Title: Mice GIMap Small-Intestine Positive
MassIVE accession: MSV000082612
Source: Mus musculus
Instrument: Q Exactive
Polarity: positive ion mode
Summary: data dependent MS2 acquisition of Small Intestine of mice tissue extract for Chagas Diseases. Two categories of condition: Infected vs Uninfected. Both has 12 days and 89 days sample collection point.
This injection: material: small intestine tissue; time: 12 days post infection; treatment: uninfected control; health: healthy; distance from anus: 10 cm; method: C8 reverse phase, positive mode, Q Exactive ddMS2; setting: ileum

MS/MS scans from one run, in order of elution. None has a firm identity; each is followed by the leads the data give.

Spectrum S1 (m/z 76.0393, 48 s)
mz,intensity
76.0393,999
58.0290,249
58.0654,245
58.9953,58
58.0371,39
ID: Ion formula C2H6NO2+; adduct and structure open. Possibly formed in the source.

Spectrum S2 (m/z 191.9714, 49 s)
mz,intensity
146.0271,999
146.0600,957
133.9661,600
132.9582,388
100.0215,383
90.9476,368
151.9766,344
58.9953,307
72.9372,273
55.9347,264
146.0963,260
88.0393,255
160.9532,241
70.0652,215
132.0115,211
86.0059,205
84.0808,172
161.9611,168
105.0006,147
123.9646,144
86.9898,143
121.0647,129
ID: Reads as inorganic or metal-containing ion. Estimated probability 0.80.

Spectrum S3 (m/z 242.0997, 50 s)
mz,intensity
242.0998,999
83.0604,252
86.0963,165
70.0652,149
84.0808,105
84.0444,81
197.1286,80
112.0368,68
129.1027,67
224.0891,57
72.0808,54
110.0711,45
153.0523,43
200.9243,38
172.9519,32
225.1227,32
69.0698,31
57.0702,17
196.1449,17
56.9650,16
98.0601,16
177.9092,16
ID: Ion formula C9H17NNaO5+; adduct and structure open. Estimated probability 0.99.
Fragment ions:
- 242.0998 precursor
- 224.0891 C9H15NNaO4+ loss of H2O
- 153.0523 C6H10NaO3+ loss of C3H7NO2
- 112.0368 C3H7NNaO2+
- 98.0601 C5H8NO+
- 86.0963 C5H12N+
- 84.0808 C5H10N+
- 84.0444 C4H6NO+
- 72.0808 C4H10N+
- 70.0652 C4H8N+
- 69.0698 C5H9+
- 57.0702 C4H9+

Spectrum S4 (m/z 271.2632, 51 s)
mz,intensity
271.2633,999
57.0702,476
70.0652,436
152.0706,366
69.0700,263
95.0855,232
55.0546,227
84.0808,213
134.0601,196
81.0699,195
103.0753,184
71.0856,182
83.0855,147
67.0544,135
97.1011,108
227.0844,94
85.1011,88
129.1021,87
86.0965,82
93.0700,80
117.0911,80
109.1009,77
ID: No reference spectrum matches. No formula scored well. Small ions: 117.0911 C6H13O2+, 103.0753 C5H11O2+, 97.1011 C7H13+, 85.1011 C6H13+, 83.0855 C6H11+, 71.0856 C5H11+, 70.0652 C4H8N+, 69.0700 C5H9+, 67.0544 C5H7+, 57.0702 C4H9+, 55.0546 C4H7+.

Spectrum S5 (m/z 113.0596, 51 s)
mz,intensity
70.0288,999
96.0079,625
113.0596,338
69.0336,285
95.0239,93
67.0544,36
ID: Ion C6H9O2+, likely [M+H]+ of C6H8O2; structure open.

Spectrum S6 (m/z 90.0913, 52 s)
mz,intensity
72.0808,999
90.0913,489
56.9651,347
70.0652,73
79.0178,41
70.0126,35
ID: Tentatively Dimethylethanolamine, CN(C)CCO or a related isomer (C4H11NO, [M+H]+). Class: Organonitrogen compounds. Estimated probability 0.51.
Fragment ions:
- 90.0913 precursor
- 72.0808 C4H10N+ loss of H2O
Candidates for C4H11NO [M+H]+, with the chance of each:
- Dimethylethanolamine, CN(C)CCO (0.49)
- other (0.51)

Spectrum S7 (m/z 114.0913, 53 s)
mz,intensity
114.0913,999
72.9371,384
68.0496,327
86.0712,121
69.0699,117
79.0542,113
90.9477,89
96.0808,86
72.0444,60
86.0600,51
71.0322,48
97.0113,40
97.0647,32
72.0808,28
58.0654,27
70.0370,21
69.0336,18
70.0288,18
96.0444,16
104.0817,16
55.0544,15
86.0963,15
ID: Ion formula C6H12NO+; adduct and structure open. Possibly formed in the source. Estimated probability 1.00.
Fragment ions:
- 114.0913 precursor
- 97.0647 C6H9O+ loss of NH3
- 96.0808 C6H10N+ loss of H2O
- 86.0600 C4H8NO+ loss of C2H4
- 79.0542 C6H7+ loss of H2O + NH3
- 72.0808 C4H10N+ loss of C2H2O
- 72.0444 C3H6NO+ loss of C3H6
- 70.0288 C3H4NO+ loss of C3H8
- 69.0699 C5H9+ loss of CH3NO
- 69.0336 C4H5O+ loss of C2H7N
- 68.0496 C4H6N+ loss of C2H6O
- 58.0654 C3H8N+ loss of C3H4O

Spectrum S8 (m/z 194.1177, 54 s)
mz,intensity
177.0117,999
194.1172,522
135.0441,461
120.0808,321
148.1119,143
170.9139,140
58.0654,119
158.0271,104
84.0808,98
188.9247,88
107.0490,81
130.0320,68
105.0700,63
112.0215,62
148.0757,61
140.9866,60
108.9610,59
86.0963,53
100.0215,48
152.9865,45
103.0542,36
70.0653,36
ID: Tentative composition C11H16NO2+.
